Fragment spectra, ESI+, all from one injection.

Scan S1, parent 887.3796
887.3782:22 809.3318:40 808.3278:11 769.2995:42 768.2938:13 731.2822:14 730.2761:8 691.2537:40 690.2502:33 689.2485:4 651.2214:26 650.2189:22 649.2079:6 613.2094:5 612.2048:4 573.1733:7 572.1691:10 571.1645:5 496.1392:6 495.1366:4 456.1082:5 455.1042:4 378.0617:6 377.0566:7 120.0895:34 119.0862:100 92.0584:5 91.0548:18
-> Ion formula probably C53H59O8P2+. The selected precursor is its M+2 isotope peak. RT 618 s.

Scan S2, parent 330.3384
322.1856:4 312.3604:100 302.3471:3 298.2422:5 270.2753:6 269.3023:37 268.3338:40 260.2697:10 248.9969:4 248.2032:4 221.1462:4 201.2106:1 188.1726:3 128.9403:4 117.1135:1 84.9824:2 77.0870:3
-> Ion formula probably C20H44NO2+. A better scan would help confirm this. Some main peaks are unassigned, so the spectrum may be mixed. RT 630 s.

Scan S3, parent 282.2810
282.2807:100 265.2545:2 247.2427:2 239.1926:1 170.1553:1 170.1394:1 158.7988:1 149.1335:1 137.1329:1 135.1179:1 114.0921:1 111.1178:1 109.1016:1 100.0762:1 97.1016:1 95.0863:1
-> Tentatively the lipid FA 18:1 amide (C18H35NO, [M+H]+). Confidence 0.51. RT 628 s.
Assigned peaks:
- 282.2807: C18H36NO+ precursor
- 265.2545: C18H33O+ (loss of NH3)
- 247.2427: C18H31+ (loss of H2O + NH3)
- 170.1553: C10H20NO+
- 149.1335: C11H17+
- 137.1329: C10H17+
- 135.1179: C10H15+
- 114.0921: C6H12NO+
- 111.1178: C8H15+
- 109.1016: C8H13+
- 100.0762: C5H10NO+
- 97.1016: C7H13+
- 95.0863: C7H11+

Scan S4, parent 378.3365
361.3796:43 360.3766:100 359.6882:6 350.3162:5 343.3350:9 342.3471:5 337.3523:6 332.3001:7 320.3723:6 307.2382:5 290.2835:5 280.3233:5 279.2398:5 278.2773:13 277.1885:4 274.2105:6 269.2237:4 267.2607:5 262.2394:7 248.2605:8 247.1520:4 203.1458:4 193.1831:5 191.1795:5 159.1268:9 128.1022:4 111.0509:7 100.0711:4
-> Ion formula probably C22H45NNaO2+. Another ion of the same compound would help confirm this. Some main peaks are unassigned, so the spectrum may be mixed. RT 626 s.

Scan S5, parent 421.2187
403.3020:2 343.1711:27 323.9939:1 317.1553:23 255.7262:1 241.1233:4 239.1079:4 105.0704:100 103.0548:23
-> Neutral losses: C6H6 to 343.1711. Formula candidates: C30H29O2+ 0.82. Assuming C30H29O2+: assigned ions: 343.1711 C24H23O2+, 317.1553 C22H21O2+, 241.1233 C16H17O2+, 239.1079 C16H15O2+, 105.0704 C8H9+, 103.0548 C8H7+. RT 626 s.

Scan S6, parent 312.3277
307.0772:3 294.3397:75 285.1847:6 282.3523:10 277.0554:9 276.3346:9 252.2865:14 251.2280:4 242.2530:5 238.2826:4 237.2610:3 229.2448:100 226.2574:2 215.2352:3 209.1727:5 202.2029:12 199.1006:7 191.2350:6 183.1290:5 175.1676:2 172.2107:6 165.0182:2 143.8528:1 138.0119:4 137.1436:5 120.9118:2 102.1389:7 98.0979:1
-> Ion formula probably C20H42NO+. A better scan would help confirm this. Some main peaks are unassigned, so the spectrum may be mixed. RT 622 s.

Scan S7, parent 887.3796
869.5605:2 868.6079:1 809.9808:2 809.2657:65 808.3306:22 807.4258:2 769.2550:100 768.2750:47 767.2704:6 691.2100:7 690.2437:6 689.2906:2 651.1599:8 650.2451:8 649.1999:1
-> Tentatively CC(C)(c1ccccc1)c1ccc(OP2(=O)OCC3(CO2)COP(=O)(Oc2ccc(C(C)(C)c4ccccc4)cc2C(C)(C)c2ccccc2)OC3)c(C(C)(C)c2ccccc2)c1 (C53H58O8P2, [M+H]+). The selected precursor is its M+2 isotope peak. Confidence 0.63. RT 618 s.

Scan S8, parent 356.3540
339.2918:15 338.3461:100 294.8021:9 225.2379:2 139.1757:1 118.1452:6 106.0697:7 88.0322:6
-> Ion formula probably C22H46NO2+. RT 616 s.

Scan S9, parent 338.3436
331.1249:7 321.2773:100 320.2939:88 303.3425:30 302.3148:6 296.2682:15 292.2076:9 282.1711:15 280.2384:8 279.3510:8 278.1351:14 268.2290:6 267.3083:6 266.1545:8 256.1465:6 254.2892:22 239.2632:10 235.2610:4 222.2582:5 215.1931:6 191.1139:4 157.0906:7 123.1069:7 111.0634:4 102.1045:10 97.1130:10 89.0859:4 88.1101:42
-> Ion formula probably C22H44NO+. A better scan would help confirm this. Some main peaks are unassigned, so the spectrum may be mixed. RT 624 s.

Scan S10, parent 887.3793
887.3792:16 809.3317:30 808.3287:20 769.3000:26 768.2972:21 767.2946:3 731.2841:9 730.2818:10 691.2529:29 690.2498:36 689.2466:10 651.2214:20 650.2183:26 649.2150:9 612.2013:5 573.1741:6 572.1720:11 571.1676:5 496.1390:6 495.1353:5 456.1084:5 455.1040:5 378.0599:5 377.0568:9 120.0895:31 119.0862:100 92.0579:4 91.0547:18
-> Ion formula probably C53H59O8P2+. The selected precursor is its M+2 isotope peak. Confidence 0.71. RT 609 s.

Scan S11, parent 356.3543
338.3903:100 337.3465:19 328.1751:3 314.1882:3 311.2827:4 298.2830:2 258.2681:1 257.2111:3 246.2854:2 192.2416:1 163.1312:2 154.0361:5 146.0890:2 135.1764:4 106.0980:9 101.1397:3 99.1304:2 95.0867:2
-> Ion formula probably C22H46NO2+. Some main peaks are unassigned, so the spectrum may be mixed. RT 625 s.

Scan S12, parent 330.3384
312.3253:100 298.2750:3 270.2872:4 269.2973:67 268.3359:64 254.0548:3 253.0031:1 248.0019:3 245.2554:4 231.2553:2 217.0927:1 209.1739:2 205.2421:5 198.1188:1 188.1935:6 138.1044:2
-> Ion formula probably C20H44NO2+. RT 611 s.

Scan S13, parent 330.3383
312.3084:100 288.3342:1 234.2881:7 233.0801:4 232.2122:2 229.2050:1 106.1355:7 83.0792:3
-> Ion formula probably C20H44NO2+. Some main peaks are unassigned, so the spectrum may be mixed. RT 620 s.

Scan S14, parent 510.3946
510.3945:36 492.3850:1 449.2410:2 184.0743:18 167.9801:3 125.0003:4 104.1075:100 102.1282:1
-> Tentatively the lipid LPC O-18:0 (C26H56NO6P, [M+H]+). Confidence 0.67. RT 619 s.
Assigned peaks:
- 510.3945: C26H57NO6P+ precursor
- 184.0743: C5H15NO4P+
- 104.1075: C5H14NO+

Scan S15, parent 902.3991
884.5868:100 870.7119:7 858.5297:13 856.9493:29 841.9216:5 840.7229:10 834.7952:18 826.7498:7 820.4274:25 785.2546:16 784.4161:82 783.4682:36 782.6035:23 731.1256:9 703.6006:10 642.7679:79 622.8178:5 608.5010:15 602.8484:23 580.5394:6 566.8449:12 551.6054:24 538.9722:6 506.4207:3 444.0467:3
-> Ion formula probably C53H62NO8P2+. Another ion of the same compound would help confirm this. Some main peaks are unassigned, so the spectrum may be mixed. RT 617 s.

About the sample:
Sample origin: Homo sapiens
MS platform: LTQ Orbitrap Velos
Run details: strain: HEK293T; material: cells; treatment: viral protein NSP9 plasmid; time: 48 h
Study: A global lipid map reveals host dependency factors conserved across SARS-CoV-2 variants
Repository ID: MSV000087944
